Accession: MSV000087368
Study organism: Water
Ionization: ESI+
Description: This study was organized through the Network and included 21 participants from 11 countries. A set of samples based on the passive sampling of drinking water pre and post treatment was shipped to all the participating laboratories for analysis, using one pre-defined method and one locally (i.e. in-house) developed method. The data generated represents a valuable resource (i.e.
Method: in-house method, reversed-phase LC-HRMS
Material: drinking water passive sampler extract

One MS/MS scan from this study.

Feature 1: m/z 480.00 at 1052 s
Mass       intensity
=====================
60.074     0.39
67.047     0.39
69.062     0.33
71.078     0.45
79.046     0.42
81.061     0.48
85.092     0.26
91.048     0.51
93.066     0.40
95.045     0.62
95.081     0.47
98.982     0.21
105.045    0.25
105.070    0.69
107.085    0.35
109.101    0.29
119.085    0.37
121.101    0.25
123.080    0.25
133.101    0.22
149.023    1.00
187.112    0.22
Likely metal adduct ion. A better scan would help confirm this.
